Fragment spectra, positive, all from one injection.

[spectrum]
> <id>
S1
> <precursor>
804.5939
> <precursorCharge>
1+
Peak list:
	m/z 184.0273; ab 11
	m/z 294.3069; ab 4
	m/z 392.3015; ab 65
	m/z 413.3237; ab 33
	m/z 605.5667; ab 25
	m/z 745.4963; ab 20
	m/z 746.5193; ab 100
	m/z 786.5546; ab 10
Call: Best ion formula, uncertain: C47H83NO7P+. Retention 22.5 min.

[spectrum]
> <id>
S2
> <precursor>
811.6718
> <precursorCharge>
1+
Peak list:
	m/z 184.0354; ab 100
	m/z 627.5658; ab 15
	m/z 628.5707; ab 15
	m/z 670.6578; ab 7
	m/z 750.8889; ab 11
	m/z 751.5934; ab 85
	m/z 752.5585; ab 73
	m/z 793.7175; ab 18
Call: Best ion formula, uncertain: C47H92N2O6P+. This scan alone may not settle the call. Retention 22.7 min.

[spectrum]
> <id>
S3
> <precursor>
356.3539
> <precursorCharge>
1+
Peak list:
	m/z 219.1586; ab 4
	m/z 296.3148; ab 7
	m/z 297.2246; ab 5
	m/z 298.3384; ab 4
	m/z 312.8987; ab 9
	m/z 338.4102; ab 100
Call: Ion formula C22H46NO2+; adduct and structure open. Some main peaks are unassigned, so the spectrum may be mixed. Retention 22.7 min.

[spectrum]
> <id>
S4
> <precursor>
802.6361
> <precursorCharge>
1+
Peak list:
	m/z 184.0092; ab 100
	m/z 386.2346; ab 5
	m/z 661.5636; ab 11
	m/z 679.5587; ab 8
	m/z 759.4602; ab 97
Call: Best ion formula, uncertain: C45H89NO8P+. Retention 22.7 min.

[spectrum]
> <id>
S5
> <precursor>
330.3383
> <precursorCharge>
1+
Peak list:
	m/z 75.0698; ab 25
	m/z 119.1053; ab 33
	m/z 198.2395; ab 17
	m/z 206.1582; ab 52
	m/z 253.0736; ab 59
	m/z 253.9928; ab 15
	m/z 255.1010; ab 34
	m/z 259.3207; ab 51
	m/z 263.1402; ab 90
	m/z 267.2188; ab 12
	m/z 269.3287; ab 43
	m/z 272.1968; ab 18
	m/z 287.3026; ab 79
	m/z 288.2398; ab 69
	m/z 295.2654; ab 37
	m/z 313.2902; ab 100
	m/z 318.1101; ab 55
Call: Best ion formula, uncertain: C20H44NO2+. Some main peaks are unassigned, so the spectrum may be mixed. Retention 22.7 min.

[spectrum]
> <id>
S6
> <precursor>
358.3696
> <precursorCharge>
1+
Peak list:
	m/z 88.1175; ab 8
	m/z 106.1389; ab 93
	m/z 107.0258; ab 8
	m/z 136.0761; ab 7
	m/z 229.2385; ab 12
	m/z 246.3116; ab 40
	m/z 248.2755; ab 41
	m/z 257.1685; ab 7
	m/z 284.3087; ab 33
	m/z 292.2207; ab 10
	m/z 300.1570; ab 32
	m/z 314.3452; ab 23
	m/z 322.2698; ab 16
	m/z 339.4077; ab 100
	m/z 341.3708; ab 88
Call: Best ion formula, uncertain: C22H48NO2+. Retention 22.8 min.

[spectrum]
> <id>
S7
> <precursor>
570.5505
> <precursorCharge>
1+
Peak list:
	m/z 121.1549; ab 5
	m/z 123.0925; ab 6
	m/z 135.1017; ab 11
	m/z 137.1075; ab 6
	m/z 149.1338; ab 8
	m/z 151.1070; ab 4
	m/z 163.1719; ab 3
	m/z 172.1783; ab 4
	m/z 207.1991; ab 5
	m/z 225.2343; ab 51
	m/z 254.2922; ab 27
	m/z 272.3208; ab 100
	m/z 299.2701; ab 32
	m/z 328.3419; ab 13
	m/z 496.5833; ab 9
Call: Best ion formula, uncertain: C35H72NO4+. This scan alone may not settle the call. Some main peaks are unassigned, so the spectrum may be mixed. Retention 22.9 min.

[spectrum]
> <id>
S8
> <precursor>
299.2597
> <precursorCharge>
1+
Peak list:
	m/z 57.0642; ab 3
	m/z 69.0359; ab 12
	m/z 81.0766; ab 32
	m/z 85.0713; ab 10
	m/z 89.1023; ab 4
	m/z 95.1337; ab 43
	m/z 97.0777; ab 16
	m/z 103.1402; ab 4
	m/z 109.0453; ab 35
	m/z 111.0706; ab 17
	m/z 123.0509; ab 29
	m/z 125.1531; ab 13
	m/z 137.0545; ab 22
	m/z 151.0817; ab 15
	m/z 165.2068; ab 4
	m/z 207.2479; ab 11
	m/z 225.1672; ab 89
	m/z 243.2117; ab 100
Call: Ion formula C18H35O3+; adduct and structure open. Some main peaks are unassigned, so the spectrum may be mixed. Retention 22.9 min.

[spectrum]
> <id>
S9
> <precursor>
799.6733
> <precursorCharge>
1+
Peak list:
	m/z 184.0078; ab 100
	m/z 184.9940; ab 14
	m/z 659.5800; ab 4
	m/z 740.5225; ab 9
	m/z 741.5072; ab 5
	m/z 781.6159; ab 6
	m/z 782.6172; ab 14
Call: C46H92N2O6P+; most likely C46H91N2O6P as [M+H]+. No structure assigned. This scan alone may not settle the call. Retention 22.9 min.

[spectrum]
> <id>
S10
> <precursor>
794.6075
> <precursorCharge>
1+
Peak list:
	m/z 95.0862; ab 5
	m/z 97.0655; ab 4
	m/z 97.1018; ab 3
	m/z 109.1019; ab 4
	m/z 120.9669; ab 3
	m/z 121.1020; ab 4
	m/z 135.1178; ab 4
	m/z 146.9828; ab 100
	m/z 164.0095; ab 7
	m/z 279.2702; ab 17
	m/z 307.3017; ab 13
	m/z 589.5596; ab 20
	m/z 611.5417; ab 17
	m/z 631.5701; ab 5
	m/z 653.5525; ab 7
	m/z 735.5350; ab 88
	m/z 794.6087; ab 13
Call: Tentatively the lipid PC O-36:2 (C44H86NO7P, [M+Na]+). Retention 22.9 min.
Annotated peaks: 95.0862 C7H11+ | 109.1019 C8H13+ | 121.1020 C9H13+ | 146.9828 C2H5NaO4P+ | 164.0095 C2H8NNaO4P+ | 279.2702 C19H35O+ | 307.3017 C21H39O+ | 589.5596 C39H73O3+ | 631.5701 C41H75O4+ loss of C3H11NNaO3P | 735.5350 C41H77NaO7P+ loss of C3H9N | 794.6087 precursor

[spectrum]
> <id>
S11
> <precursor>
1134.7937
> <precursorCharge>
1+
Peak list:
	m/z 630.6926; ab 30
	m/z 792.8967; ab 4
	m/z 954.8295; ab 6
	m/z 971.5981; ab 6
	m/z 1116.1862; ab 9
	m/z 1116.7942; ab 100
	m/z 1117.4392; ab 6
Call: Best ion formula, uncertain: C60H112NO18+. Retention 22.9 min.

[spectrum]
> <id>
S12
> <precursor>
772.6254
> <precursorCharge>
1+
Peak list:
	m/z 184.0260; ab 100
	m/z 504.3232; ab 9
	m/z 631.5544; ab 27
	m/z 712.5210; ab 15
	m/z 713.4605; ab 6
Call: Best ion formula, uncertain: C44H87NO7P+. Some main peaks are unassigned, so the spectrum may be mixed. Retention 23.0 min.

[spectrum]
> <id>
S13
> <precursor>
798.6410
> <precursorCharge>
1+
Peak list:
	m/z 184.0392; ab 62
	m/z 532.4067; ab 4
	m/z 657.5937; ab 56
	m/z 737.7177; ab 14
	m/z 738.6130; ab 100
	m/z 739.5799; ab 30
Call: Ion formula C46H89NO7P+; adduct and structure open. This scan alone may not settle the call. Retention 23.0 min.

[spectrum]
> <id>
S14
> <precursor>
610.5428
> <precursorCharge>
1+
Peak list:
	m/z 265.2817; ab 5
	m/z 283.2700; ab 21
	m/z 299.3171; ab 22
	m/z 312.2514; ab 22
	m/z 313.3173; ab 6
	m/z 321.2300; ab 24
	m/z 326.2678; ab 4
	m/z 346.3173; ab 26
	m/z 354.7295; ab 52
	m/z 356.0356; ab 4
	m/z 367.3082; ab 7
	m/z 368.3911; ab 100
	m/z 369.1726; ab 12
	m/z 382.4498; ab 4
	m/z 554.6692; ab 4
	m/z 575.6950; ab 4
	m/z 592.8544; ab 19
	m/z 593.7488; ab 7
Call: Ion formula C37H72NO5+; adduct and structure open. This scan alone may not settle the call. Retention 23.0 min.

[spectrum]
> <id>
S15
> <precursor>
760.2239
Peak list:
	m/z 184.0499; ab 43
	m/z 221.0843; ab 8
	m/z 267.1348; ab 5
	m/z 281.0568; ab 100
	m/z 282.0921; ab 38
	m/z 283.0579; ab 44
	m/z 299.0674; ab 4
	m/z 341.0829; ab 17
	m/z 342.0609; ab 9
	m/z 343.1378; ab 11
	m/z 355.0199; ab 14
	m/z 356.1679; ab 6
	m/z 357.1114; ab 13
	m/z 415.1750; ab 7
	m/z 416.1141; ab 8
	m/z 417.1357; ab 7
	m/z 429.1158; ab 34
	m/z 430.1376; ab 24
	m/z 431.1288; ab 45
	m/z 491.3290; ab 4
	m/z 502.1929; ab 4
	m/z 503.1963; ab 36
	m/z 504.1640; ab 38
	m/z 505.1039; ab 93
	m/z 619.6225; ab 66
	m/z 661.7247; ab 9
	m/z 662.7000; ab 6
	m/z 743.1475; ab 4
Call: Reads as siloxane background ion. This scan alone may not settle the call. Retention 23.0 min.

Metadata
Source: Homo sapiens
Instrument: LTQ Orbitrap Velos
Sample metadata: strain: HEK293T; time: 48 h; treatment: viral protein NSP8 plasmid; material: cells
Study: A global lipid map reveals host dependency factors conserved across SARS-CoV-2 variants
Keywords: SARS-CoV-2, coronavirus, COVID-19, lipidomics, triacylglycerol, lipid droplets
